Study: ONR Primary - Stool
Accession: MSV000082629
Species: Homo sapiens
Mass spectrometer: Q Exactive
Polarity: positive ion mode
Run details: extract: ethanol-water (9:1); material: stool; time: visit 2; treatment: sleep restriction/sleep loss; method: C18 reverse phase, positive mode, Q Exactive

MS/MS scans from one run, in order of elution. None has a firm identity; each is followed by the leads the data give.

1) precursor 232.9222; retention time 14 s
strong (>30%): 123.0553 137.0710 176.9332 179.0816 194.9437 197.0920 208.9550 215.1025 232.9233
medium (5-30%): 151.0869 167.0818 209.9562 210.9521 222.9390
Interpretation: Unknown.

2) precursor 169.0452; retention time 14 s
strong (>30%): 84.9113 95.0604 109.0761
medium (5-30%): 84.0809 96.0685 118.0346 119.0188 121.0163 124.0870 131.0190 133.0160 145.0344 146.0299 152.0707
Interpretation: Unassigned.

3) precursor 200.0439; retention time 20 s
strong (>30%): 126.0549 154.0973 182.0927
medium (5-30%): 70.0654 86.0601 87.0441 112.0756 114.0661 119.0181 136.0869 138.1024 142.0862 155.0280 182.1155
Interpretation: Small ions: 126.0549 C6H8NO2+.

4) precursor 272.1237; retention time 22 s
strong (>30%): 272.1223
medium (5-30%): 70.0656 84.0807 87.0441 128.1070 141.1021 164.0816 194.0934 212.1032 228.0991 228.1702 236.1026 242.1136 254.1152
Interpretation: Losses from the precursor: CH2O to 242.1136, 2 H2O to 236.1026, C2H4O2 to 212.1032. Small ions: 141.1021 C7H13N2O+, 128.1070 C7H14NO+, 87.0441 C4H7O2+, 84.0807 C5H10N+, 70.0656 C4H8N+. Commonly read as 84.0807 (lysine or pipecolate immonium), 70.0656 (proline immonium), though other structures fit.

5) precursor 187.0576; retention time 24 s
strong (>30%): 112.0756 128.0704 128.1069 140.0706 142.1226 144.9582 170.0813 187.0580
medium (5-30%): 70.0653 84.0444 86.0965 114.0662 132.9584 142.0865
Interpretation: Small ions: 114.0662 C4H8N3O+, 84.0444 C4H6NO+. Commonly read as 84.0444 (glutamate or glutamine fragment), though other structures fit.

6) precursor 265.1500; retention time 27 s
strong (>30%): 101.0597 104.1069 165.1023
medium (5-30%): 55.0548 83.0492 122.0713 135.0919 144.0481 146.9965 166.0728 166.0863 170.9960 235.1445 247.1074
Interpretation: Small ions: 135.0919 C8H11N2+, 122.0713 C6H8N3+, 104.1069 C5H14NO+, 55.0548 C4H7+. Commonly read as 104.1069 (choline), though other structures fit.

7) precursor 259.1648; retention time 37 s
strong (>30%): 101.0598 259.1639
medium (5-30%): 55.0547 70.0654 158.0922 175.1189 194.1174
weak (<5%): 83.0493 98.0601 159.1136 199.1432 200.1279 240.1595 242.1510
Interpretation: Best ion formula, uncertain: C12H23N2O4+. Confidence 0.83.
Fragment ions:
  259.1639 C12H23N2O4+ (precursor)
  200.1279 C10H18NO3+ (C2H5NO lost)
  199.1432 C10H19N2O2+ (C2H4O2 lost)
  194.1174 C11H16NO2+ (CH7NO2 lost)
  159.1136 C7H15N2O2+
  101.0598 C5H9O2+
  98.0601 C5H8NO+
  83.0493 C5H7O+
  70.0654 C4H8N+
  55.0547 C4H7+

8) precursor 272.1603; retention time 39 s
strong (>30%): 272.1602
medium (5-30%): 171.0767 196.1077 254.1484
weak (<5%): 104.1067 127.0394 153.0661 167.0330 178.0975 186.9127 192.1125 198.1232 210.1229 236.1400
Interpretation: Best ion formula, uncertain: C12H22N3O4+. Confidence 0.79.
Fragment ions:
  272.1602 C12H22N3O4+ (precursor)
  236.1400 C12H18N3O2+ (2 H2O lost)
  210.1229 C10H16N3O2+ (C2H6O2 lost)
  198.1232 C9H16N3O2+ (C3H6O2 lost)
  196.1077 C9H14N3O2+ (C3H8O2 lost)
  192.1125 C10H14N3O+ (C2H8O3 lost)
  178.0975 C9H12N3O+ (C3H10O3 lost)
  171.0767 C7H11N2O3+
  153.0661 C7H9N2O2+
  127.0394 C6H7O3+
  104.1067 C5H14NO+

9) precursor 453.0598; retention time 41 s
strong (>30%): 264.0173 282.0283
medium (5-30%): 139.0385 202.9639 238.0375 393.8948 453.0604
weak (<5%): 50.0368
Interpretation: Ranked ion formulas (unconfirmed): C18H17N2O10S+ 0.37.

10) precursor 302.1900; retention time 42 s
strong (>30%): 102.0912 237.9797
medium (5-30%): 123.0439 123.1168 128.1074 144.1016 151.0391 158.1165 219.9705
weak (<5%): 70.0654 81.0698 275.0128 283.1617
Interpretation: Small ions: 144.1016 C7H14NO2+, 128.1074 C7H14NO+, 123.1168 C9H15+, 102.0912 C5H12NO+.

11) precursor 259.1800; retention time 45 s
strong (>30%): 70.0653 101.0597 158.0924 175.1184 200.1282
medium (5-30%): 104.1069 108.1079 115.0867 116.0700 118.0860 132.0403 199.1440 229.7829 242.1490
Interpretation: Small ions: 115.0867 C5H11N2O+, 104.1069 C5H14NO+, 70.0653 C4H8N+. Commonly read as 104.1069 (choline), 70.0653 (proline immonium), though other structures fit.

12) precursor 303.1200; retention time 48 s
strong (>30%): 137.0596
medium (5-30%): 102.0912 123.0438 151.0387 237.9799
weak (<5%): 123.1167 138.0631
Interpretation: Small ions: 123.0438 C7H7O2+, 102.0912 C5H12NO+.

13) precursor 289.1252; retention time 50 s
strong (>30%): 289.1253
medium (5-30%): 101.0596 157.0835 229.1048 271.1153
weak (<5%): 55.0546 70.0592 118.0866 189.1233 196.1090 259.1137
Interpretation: Likely formula C11H22O7 ([M+Na]+, ion C11H22NaO7+). Confidence 0.71.
Fragment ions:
  289.1253 C11H22NaO7+ (precursor)
  271.1153 C11H20NaO6+ (H2O lost)
  229.1048 C9H18NaO5+ (C2H4O2 lost)
  157.0835 C6H14NaO3+
  101.0596 C5H9O2+
  55.0546 C4H7+

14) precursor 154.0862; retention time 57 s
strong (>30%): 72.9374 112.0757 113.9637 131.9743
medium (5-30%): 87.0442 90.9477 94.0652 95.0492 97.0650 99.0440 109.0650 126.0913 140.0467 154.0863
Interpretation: Best ion formula, uncertain: C8H12NO2+. Much of the strong signal is not assigned to this ion.

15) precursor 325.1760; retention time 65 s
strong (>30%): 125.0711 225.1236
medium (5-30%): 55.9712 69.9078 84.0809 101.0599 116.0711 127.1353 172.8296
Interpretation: Small ions: 125.0711 C6H9N2O+, 116.0711 C5H10NO2+, 101.0599 C5H9O2+, 84.0809 C5H10N+. Ranked ion formulas (unconfirmed): C16H25N2O5+ 0.19.
